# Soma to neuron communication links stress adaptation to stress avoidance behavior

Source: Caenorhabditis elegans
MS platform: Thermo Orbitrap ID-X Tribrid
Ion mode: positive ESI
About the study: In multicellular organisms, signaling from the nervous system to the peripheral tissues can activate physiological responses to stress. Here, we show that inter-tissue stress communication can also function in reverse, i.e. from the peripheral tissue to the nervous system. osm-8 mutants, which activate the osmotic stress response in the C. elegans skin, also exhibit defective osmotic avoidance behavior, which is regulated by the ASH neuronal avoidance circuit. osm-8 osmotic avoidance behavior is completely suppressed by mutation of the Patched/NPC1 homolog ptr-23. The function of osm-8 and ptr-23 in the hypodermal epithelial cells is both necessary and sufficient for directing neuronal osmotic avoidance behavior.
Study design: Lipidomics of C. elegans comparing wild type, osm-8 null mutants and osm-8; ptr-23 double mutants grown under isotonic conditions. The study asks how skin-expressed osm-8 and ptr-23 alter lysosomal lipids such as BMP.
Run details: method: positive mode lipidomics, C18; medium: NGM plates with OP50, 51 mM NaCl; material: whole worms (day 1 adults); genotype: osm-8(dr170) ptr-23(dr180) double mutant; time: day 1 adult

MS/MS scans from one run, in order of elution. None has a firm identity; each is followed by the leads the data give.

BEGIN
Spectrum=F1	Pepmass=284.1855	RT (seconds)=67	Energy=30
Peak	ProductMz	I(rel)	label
1	84.0808	999	C5H10N+
2	284.1855	759	precursor
3	123.1165	663	C9H15+
4	266.2157	541
5	166.1597	409	C11H20N+
6	89.0605	364
7	176.8510	361
END
Best ion formula, uncertain: C15H26NO4+.

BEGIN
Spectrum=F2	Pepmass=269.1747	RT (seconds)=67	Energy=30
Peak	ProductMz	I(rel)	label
1	69.0698	999	C5H9+
2	251.1992	862
3	137.1322	756	C10H17+
4	115.0752	694	C6H11O2+
5	155.1065	683	C9H15O2+
6	127.1115	677	C8H15O+
7	109.1006	673	C8H13+
8	123.1170	603	C9H15+
9	139.1114	589	C9H15O+
10	83.0857	549	C6H11+
END
Best ion formula, uncertain: C15H25O4+. The spectrum may be mixed.

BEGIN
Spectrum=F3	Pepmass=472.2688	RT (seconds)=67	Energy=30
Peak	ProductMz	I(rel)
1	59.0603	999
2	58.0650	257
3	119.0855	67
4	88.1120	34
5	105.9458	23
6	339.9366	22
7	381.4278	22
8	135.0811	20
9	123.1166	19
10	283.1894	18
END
Formula candidates: C22H39ClN5O4+ (score 0.16, explains 84%). Fragments with one fitting formula: 119.0855 C9H11+, 59.0603 C2H7N2+, 58.0650 C3H8N+.

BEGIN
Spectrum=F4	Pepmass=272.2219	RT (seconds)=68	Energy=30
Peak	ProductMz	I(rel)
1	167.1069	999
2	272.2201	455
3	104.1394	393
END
The ion is C15H30NO3+. A better scan would help confirm this.

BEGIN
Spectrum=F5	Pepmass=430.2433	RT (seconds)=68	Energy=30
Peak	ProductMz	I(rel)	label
1	216.1229	999	C10H18NO4+
2	430.2434	259	precursor
3	123.1167	226	C9H15+
4	159.0651	84	C7H11O4+
5	176.0913	52	C7H14NO4+
6	115.0387	48	C5H7O3+
7	242.1382	40	C12H20NO4+
8	298.2012	23
9	81.0698	23
10	217.1265	22
END
Likely COC(=O)CCC(=O)OCCN1C(C)(C)CC(OC(=O)CCC(=O)OC)CC1(C)C (C21H35NO8, [M+H]+). Class: Carboxylic acids and derivatives.
Structure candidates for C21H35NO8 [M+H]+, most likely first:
  COC(=O)CCC(=O)OCCN1C(C)(C)CC(OC(=O)CCC(=O)OC)CC1(C)C 0.78
  something else 0.22

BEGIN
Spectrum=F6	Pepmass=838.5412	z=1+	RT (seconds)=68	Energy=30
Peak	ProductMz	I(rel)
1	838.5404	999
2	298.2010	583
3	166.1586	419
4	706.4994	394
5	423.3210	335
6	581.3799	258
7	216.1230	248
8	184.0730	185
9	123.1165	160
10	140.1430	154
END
Losses from the precursor: C5H8O4 to 706.4994. Fragments with one fitting formula: 166.1586 C11H20N+, 140.1430 C9H18N+, 123.1165 C9H15+.

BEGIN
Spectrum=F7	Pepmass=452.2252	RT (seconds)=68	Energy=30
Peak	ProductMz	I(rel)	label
1	298.2004	999	C16H28NO4+
2	166.1596	418	C11H20N+
3	251.1440	354
4	84.0808	285	C5H10N+
5	280.2637	269	C18H34NO+
6	406.1888	262
7	389.1829	260
8	152.0993	222
9	145.8496	207
10	118.8811	198
END
Ion C21H35NNaO8+, likely [M+Na]+ of C21H35NO8; structure open. A better scan would help confirm this.
Structure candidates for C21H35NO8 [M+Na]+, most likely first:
  COC(=O)CCC(=O)OCCN1C(C)(C)CC(OC(=O)CCC(=O)OC)CC1(C)C 0.37
  something else 0.63

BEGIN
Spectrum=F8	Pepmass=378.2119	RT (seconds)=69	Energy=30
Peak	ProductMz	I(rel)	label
1	99.0431	999	C5H7O2+
2	97.0643	989	C6H9O+
3	62.0650	882
END
Ion C17H32NO8+, likely [M+NH4]+ of C17H28O8; structure open. A better scan would help confirm this.
Structure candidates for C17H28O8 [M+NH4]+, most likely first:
  C(OCC(COCC1CO1)(COCC1CO1)COCC1CO1)C1CO1 0.34
  CCC(=O)OCC(COC(=O)CC)(COC(=O)CC)COC(=O)CC 0.05
  something else 0.61

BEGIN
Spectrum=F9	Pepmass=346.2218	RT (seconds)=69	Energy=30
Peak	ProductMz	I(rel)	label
1	113.0599	999	C6H9O2+
2	346.2247	929	precursor
3	113.0967	901	C7H13O+
4	119.0857	785	C9H11+
5	295.7542	724
END
Best ion formula, uncertain: C17H32NO6+. A better scan would help confirm this.

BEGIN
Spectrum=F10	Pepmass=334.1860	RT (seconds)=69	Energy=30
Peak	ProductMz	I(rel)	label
1	97.0646	999	C6H9O+
2	113.0597	679	C6H9O2+
3	115.0753	501	C6H11O2+
4	101.0598	470	C5H9O2+
5	203.0999	451
6	109.0642	414	C7H9O+
7	52.8986	404
8	252.2878	403
9	85.0639	395	C5H9O+
10	126.0233	370
END
Best ion formula, uncertain: C15H28NO7+. A better scan would help confirm this.

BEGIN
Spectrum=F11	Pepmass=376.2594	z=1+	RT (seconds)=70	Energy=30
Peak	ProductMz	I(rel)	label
1	376.2595	999	precursor
2	302.1850	35	C17H24N3O2+ loss of C4H10O
3	293.1867	26
4	292.2019	14	C16H26N3O2+ loss of C5H8O
5	123.0799	10	C8H11O+
6	89.9404	10
7	138.9795	10
END
[M+H]+ of C21H33N3O3; best candidate, uncertain: CC(C)(C)C(=O)Nc1cc(NC(=O)C(C)(C)C)cc(NC(=O)C(C)(C)C)c1.
Structure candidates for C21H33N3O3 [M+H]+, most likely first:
  CC(C)(C)C(=O)Nc1cc(NC(=O)C(C)(C)C)cc(NC(=O)C(C)(C)C)c1 0.53
  N-[3,5-bis(2-methylbutanoylamino)phenyl]-2-methylbutanamide, CCC(C)C(=O)Nc1cc(NC(=O)C(C)CC)cc(NC(=O)C(C)CC)c1 0.10
  CC(C)(C)C(=O)Nc1ccc(NC(=O)C(C)(C)C)c(NC(=O)C(C)(C)C)c1 0.03
  something else 0.34

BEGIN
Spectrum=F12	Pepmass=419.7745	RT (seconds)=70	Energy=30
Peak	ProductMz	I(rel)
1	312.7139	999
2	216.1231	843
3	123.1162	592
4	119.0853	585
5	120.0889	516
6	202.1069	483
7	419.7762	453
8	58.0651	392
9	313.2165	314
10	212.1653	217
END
Fragments with one fitting formula: 123.1162 C9H15+, 119.0853 C9H11+, 58.0651 C3H8N+.

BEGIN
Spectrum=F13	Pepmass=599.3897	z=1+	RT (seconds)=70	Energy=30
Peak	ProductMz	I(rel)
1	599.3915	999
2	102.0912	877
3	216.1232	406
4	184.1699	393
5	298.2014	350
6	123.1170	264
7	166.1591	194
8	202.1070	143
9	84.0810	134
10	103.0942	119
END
Fragments with one fitting formula: 166.1591 C11H20N+, 123.1170 C9H15+, 102.0912 C5H12NO+, 84.0810 C5H10N+.

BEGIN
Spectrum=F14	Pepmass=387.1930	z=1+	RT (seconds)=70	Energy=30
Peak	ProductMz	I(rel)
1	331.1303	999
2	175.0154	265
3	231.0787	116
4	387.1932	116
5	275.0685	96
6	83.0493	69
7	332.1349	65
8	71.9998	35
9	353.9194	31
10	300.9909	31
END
Best ion formula, uncertain: C21H27N2O5+. A better scan would help confirm this.

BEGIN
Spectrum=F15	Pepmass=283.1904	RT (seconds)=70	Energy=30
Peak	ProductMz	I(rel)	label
1	115.0754	999	C6H11O2+
2	83.0491	873	C5H7O+
3	183.1378	626	C11H19O2+
4	127.1121	454	C8H15O+
5	135.0808	371	C9H11O+
6	111.0441	356	C6H7O2+
7	139.1118	344	C9H15O+
8	69.0335	344	C4H5O+
9	149.1318	304	C11H17+
10	137.1332	301	C10H17+
END
Best ion formula, uncertain: C16H27O4+. The spectrum may be mixed.
